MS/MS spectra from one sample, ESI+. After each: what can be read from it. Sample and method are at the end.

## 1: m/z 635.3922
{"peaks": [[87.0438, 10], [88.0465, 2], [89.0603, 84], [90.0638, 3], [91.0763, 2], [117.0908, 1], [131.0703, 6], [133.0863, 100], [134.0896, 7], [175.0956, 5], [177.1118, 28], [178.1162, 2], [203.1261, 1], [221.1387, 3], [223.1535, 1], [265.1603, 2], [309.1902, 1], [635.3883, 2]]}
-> [M+H]+ of C28H58O15, probably HO-PEG14-OH, OCCOCCOCCOCCOCCOCCOCCOCCOCCOCCOCCOCCOCCOCCO. Class: Organooxygen compounds. tR 3.5 min.
Chance of each structure for C28H58O15 [M+H]+: 0.82 HO-PEG14-OH, OCCOCCOCCOCCOCCOCCOCCOCCOCCOCCOCCOCCOCCOCCO; 0.18 other
Peak formulas, by exact mass: 87.0438 = C4H7O2+; 89.0603 = C4H9O2+ from *CCOCCO; 131.0703 = C6H11O3+; 175.0956 = C8H15O4+; 635.3883 = C28H59O15+ (precursor)

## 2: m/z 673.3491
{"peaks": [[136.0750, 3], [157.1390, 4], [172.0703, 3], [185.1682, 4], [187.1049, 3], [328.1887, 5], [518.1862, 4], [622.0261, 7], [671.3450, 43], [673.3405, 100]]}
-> Best ion formula, uncertain: C28H58KO15+. This ion alone may not settle the call. tR 3.5 min.

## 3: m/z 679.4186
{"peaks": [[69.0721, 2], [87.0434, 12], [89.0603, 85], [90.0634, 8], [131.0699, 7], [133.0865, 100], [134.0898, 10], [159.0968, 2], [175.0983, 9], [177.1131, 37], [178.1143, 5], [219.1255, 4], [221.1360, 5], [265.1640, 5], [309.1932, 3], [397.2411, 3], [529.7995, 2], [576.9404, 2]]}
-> [M+H]+ of C30H62O16; best candidate, uncertain: HO-PEG15-OH, OCCOCCOCCOCCOCCOCCOCCOCCOCCOCCOCCOCCOCCOCCOCCO. Class: Organooxygen compounds. A better scan would help confirm this. tR 3.6 min.
Chance of each structure for C30H62O16 [M+H]+: 0.60 HO-PEG15-OH, OCCOCCOCCOCCOCCOCCOCCOCCOCCOCCOCCOCCOCCOCCOCCO; 0.40 other
Peak formulas, by exact mass: 87.0434 = C4H7O2+; 89.0603 = C4H9O2+; 131.0699 = C6H11O3+; 265.1640 = C12H25O6+

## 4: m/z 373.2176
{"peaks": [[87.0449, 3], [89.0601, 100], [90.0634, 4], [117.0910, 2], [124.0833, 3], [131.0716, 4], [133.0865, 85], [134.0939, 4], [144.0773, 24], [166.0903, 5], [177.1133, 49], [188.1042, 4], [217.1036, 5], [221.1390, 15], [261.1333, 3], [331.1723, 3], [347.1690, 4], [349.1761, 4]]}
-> Likely magnesium adduct ion: MgC17H35NO4S+. tR 3.6 min.

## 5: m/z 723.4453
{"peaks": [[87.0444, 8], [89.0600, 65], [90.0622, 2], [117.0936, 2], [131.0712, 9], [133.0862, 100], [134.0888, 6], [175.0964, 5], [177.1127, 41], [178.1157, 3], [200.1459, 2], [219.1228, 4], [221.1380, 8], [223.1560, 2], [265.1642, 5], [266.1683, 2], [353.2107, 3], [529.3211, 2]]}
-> [M+H]+ of C32H66O17; best candidate, uncertain: HO-PEG16-OH, OCCOCCOCCOCCOCCOCCOCCOCCOCCOCCOCCOCCOCCOCCOCCOCCO. A better scan would help confirm this. tR 3.6 min.
Chance of each structure for C32H66O17 [M+H]+: 0.57 HO-PEG16-OH, OCCOCCOCCOCCOCCOCCOCCOCCOCCOCCOCCOCCOCCOCCOCCOCCO; 0.43 other
Peak formulas, by exact mass: 87.0444 = C4H7O2+; 89.0600 = C4H9O2+; 131.0712 = C6H11O3+; 175.0964 = C8H15O4+; 265.1642 = C12H25O6+

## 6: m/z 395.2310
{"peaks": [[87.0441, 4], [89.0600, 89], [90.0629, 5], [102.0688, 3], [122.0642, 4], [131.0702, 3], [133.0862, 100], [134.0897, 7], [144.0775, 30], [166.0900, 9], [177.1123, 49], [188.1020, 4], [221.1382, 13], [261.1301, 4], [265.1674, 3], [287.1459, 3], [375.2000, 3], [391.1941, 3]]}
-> Likely magnesium adduct ion: MgC18H33N3O5+. tR 3.7 min.

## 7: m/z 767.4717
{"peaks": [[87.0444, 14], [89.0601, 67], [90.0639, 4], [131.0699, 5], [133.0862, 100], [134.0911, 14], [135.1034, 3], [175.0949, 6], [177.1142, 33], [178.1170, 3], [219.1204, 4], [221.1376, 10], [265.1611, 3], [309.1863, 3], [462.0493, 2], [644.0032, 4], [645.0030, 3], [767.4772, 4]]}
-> [M+H]+ of C34H70O18, probably HO-PEG17-OH, OCCOCCOCCOCCOCCOCCOCCOCCOCCOCCOCCOCCOCCOCCOCCOCCOCCO. Class: Organooxygen compounds. tR 3.7 min.
Chance of each structure for C34H70O18 [M+H]+: 0.77 HO-PEG17-OH, OCCOCCOCCOCCOCCOCCOCCOCCOCCOCCOCCOCCOCCOCCOCCOCCOCCO; 0.23 other
Peak formulas, by exact mass: 87.0444 = C4H7O2+; 89.0601 = C4H9O2+ from *CCOCCO; 131.0699 = C6H11O3+; 175.0949 = C8H15O4+; 219.1204 = C10H19O5+

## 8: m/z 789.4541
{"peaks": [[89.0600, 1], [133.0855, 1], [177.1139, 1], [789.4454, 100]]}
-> Best ion formula, uncertain: C34H70NaO18+. tR 3.7 min.
Peak formulas, by exact mass: 89.0600 = C4H9O2+; 789.4454 = C34H70NaO18+ (precursor)

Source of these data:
Source: Homo sapiens
Mass spectrometer: maXis
Preparation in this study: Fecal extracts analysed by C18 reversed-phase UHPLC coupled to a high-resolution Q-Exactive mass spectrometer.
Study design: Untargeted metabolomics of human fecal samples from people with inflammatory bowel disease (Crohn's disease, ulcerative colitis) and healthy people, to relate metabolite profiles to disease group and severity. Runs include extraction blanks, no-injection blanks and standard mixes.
This injection: clinical group: Crohn's disease; material: feces
Project: IBD Severity Part 2 Human Samples
